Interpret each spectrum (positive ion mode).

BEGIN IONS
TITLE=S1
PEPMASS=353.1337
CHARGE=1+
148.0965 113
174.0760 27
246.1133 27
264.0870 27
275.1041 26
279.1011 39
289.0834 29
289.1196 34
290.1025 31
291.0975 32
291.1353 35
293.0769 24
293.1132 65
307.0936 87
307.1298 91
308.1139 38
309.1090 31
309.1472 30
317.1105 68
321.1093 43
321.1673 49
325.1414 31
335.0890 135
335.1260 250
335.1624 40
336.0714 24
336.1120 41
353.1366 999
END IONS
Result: Small ions: 148.0965 C6H14NO3+. RT 1.0 min.

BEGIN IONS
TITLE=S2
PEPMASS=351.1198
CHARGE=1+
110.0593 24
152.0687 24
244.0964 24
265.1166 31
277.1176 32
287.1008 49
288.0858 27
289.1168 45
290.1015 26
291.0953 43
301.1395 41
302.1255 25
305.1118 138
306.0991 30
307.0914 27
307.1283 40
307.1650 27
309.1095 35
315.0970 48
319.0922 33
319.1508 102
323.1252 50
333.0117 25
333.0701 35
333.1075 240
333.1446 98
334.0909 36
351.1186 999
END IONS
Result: Likely metal adduct ion. (p = 0.51). RT 1.1 min.

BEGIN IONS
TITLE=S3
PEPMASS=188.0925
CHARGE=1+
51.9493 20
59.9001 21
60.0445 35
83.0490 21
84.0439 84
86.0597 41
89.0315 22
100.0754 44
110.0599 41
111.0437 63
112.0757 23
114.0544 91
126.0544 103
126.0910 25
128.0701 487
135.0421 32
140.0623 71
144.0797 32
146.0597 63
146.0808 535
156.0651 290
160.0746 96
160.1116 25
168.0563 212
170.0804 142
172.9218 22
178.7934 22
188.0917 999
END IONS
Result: Mass differences fit H2O to 170.0804, CH4O to 156.0651, C2H2O to 146.0808, C2H4O2 to 128.0701. Small ions: 170.0804 C8H12NO3+, 160.0746 C10H10NO+, 156.0651 C7H10NO3+, 146.0808 C6H12NO3+, 128.0701 C6H10NO2+, 126.0544 C6H8NO2+, 114.0544 C5H8NO2+, 111.0437 C6H7O2+, 110.0599 C6H8NO+, 100.0754 C5H10NO+, 86.0597 C4H8NO+, 84.0439 C4H6NO+, 60.0445 C2H6NO+. Commonly read as 84.0439 (glutamate or glutamine fragment), though other structures fit. RT 1.2 min.

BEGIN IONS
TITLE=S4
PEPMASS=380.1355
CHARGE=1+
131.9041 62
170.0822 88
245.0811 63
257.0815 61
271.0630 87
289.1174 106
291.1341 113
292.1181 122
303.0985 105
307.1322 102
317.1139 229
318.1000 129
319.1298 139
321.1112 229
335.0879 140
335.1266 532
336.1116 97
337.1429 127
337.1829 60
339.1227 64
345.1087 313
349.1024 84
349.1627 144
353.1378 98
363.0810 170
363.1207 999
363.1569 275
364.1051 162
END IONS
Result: Likely metal adduct ion. (p = 0.60). RT 1.2 min.

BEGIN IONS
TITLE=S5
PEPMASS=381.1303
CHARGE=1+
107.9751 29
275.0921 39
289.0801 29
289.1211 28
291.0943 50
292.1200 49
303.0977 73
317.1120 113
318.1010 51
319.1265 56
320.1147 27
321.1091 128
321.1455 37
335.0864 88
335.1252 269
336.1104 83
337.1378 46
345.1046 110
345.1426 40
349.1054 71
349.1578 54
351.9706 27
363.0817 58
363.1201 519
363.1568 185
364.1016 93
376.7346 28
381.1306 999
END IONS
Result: Likely metal adduct ion. (p = 0.64). RT 1.2 min.

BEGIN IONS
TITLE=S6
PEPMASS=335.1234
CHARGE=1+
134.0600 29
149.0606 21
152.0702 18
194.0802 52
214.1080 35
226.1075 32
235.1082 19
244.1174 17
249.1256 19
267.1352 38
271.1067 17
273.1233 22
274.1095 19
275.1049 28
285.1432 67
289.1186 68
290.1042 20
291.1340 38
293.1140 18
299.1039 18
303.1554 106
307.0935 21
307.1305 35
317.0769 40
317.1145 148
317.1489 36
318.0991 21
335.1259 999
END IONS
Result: Mass differences fit CO2 to 291.1340, CH2O2 + H2O to 271.1067. Small ions: 152.0702 C8H10NO2+. RT 1.3 min.

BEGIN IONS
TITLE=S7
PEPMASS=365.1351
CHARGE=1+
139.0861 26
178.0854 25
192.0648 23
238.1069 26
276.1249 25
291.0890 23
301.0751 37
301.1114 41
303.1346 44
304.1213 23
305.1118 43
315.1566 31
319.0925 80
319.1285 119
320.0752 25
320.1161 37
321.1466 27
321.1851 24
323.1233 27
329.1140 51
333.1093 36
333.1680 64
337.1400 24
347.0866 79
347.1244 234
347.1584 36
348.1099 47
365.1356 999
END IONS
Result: Likely metal adduct ion. (p = 0.54). RT 1.3 min.

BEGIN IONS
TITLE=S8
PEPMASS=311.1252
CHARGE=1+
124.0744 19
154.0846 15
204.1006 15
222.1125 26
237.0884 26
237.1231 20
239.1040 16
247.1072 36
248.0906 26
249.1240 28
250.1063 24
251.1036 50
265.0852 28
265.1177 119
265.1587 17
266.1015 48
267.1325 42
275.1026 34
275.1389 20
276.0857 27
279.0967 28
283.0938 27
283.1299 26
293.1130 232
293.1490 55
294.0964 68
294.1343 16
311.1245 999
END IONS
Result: Mass differences fit H2O to 293.1130, C2H4 to 283.0938, 2 H2O to 275.1026, C2H4O2 to 251.1036. RT 1.4 min.

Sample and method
Source given for the study: environmental samples
Instrument: Q Exactive
Material: deep seawater dissolved organic matter
Setting: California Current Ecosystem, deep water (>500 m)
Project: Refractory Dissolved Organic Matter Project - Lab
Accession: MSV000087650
